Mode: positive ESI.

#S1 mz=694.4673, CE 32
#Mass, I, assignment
184.073, 100, C5H15NO4P+
694.468, 37, precursor
503.372, 30, 
86.096, 19, C5H12N+
81.033, 10, C5H5O+
125.000, 10, C2H6O4P+
644.392, 8, 
60.081, 3, 
-> Likely the lipid PC 27:1;O2 (C35H69NO10P, [M]+). The spectrum may be mixed. RT = 392 s

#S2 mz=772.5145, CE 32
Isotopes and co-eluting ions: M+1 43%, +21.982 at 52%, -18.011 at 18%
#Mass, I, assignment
184.073, 100, C5H15NO4P+
86.096, 23, C5H12N+
772.509, 18, precursor
125.000, 12, C2H6O4P+
754.503, 9, C41H73NO9P+ loss of H2O
60.081, 5, C3H10N+
589.409, 5, 
613.485, 5, C39H65O5+ loss of C2H10NO5P
-> Tentative composition C41H75NO10P+. RT = 392 s

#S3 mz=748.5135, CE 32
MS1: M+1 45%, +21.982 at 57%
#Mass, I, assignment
184.073, 100, C5H15NO4P+
86.096, 21, C5H12N+
125.000, 11, C2H6O4P+
565.386, 10, C29H58O8P+ loss of C10H17NO2
60.081, 5, C3H10N+
730.504, 4, 
689.376, 4, 
104.107, 4, 
-> Tentative composition C39H75NO10P+. RT = 392 s

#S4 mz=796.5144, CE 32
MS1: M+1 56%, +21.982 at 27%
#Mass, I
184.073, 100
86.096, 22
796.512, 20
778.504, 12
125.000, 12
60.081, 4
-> Mass differences fit H2O to 778.504. Low-mass fragments fit 86.096 C5H12N+. Formula: undetermined. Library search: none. RT = 392 s

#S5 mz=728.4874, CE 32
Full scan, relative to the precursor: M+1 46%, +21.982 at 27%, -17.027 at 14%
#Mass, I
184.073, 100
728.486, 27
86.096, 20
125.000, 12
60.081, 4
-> Low-mass fragments fit 86.096 C5H12N+. Candidate ion formulas, none certain: C39H71NO9P+ 0.50. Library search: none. RT = 394 s

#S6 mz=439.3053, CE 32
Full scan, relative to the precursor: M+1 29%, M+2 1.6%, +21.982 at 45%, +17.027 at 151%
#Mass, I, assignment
183.065, 100, C9H11O4+
123.044, 46, C7H7O2+
141.054, 26, C7H9O3+
165.054, 18, C9H9O3+
201.075, 12, C9H13O5+
95.049, 11, C6H7O+
137.059, 9, C8H9O2+
57.070, 9, C4H9+
153.054, 7, C8H9O3+
109.065, 7, C7H9O+
71.085, 6, C5H11+
95.085, 6, C7H11+
69.070, 5, C5H9+
81.070, 4, C6H9+
109.101, 4, C8H13+
171.065, 4, C8H11O4+
83.085, 4, C6H11+
85.101, 4, C6H13+
67.054, 3, 
113.059, 3, 
-> Tentative composition C25H43O6+. RT = 394 s

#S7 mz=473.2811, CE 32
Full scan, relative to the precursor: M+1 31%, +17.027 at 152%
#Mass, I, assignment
473.280, 100, precursor
417.218, 95, C24H34O4P+ loss of C4H8
361.156, 65, C20H26O4P+ loss of C8H16
263.046, 51, C13H12O4P+
305.093, 35, C16H18O4P+ loss of C12H24
57.070, 23, C4H9+
251.046, 19, C12H12O4P+
319.109, 7, C17H20O4P+ loss of C11H22
418.221, 6, 
307.109, 5, C16H20O4P+ loss of C12H22
363.171, 5, C20H28O4P+ loss of C8H14
362.158, 3, 
-> C28H42O4P+; most likely C28H41O4P as [M+H]+. No structure assigned. RT = 398 s.
Ranked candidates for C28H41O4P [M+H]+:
  CC(C)(C)c1cc2c(c(C(C)(C)C)c1)OP(=O)(O)Oc1c-2cc(C(C)(C)C)cc1C(C)(C)C: 0.19
  CC(C)c1cc(C(C)(C)C)cc2c1OP(=O)(O)Oc1c(cc(C(C)(C)C)cc1C(C)(C)C)C2 (in silico): 0.03
  none of these: 0.78

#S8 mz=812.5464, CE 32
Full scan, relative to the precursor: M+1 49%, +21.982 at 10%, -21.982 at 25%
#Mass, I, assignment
184.073, 100, C5H15NO4P+
812.541, 24, precursor
86.096, 22, C5H12N+
125.000, 12, C2H6O4P+
794.523, 7, 
60.081, 5, C3H10N+
653.479, 3, 
313.273, 3, 
-> C44H79NO10P+; most likely C44H78NO10P as [M+H]+. No structure assigned. Likely class: Glycerophospholipids. RT = 400 s

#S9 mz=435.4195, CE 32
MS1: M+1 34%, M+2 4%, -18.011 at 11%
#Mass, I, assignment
109.101, 100, C8H13+
151.148, 42, C11H19+
95.085, 40, C7H11+
69.070, 36, C5H9+
123.117, 35, 
83.085, 27, C6H11+
435.425, 22, 
81.070, 22, C6H9+
137.132, 20, C10H17+
97.101, 17, C7H13+
85.065, 14, C5H9O+
111.117, 12, C8H15+
417.413, 12, 
67.054, 12, C5H7+
57.070, 11, C4H9+
55.054, 10, C4H7+
165.164, 8, C12H21+
71.085, 7, C5H11+
193.194, 6, C14H25+
191.179, 6, C14H23+
149.132, 6, C11H17+
127.112, 5, C8H15O+
125.132, 5, C9H17+
121.101, 5, 
233.226, 4, 
107.085, 4, 
135.117, 4, 
85.101, 3, 
-> C29H55O2+; most likely C29H54O2 as [M+H]+. No structure assigned. RT = 401 s

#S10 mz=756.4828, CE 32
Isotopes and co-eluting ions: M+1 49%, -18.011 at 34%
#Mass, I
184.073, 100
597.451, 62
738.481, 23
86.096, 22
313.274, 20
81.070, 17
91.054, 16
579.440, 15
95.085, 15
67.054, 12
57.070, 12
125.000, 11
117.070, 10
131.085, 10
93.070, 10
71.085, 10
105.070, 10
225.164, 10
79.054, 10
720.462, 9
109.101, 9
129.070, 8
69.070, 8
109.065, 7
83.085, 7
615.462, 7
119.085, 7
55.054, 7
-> Low-mass fragments fit 131.085 C10H11+, 129.070 C10H9+, 119.085 C9H11+, 117.070 C9H9+, 109.101 C8H13+, 105.070 C8H9+, 95.085 C7H11+, 93.070 C7H9+, 91.054 C7H7+, 86.096 C5H12N+, 83.085 C6H11+, 81.070 C6H9+, 79.054 C6H7+, 71.085 C5H11+, 69.070 C5H9+, 67.054 C5H7+, 57.070 C4H9+, 55.054 C4H7+. Candidate ion formulas, none certain: C40H71NO10P+ 0.36. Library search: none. RT = 402 s

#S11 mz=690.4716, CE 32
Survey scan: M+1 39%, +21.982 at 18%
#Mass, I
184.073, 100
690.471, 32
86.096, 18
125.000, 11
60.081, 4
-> Candidate ion formulas, none certain: C36H69NO9P+ 0.71. The first would be C36H68NO9P as [M+H]+. If C36H69NO9P+: assigned ions: 184.073 C5H15NO4P+, 125.000 C2H6O4P+, 86.096 C5H12N+, 60.081 C3H10N+. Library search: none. RT = 402 s

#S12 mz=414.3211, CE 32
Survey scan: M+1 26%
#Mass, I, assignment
123.044, 100, C7H7O2+
95.049, 12, C6H7O+
109.101, 5, C8H13+
95.086, 5, C7H11+
322.310, 4, C21H40NO+ loss of C2H4O4
368.315, 4, C22H42NO3+ loss of CH2O2
57.070, 4, 
69.070, 4, 
239.236, 4, 
-> C23H44NO5+; most likely C23H40O5 as [M+NH4]+. No structure assigned. RT = 402 s

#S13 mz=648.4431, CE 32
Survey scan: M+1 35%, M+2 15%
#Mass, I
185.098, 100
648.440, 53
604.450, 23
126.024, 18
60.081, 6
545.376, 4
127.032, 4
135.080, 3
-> Mass differences fit CO2 to 604.450. Low-mass fragments fit 60.081 C3H10N+. Formula: undetermined. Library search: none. RT = 403 s

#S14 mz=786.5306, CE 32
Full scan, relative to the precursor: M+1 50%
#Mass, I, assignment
184.073, 100, C5H15NO4P+
786.525, 26, precursor
86.096, 21, C5H12N+
125.000, 12, C2H6O4P+
645.476, 9, C39H65O7+ loss of C3H12NO3P
60.081, 5, C3H10N+
313.273, 4, 
627.463, 3, 
71.085, 3, 
-> Likely the lipid PC 34:4;O2 (C42H76NO10P, [M+H]+). RT = 404 s

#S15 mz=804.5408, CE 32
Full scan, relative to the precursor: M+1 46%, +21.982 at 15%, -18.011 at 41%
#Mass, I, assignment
184.073, 100, C5H15NO4P+
804.540, 31, precursor
86.096, 20, C5H12N+
125.000, 12, C2H6O4P+
60.081, 4, C3H10N+
-> Tentative composition C42H79NO11P+. This ion alone may not settle the call. RT = 405 s

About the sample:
Species: Mus musculus
Acquired on: Thermo Q Exactive HF hybrid Orbitrap
Medium: standard chow diet
Material: liver
Project: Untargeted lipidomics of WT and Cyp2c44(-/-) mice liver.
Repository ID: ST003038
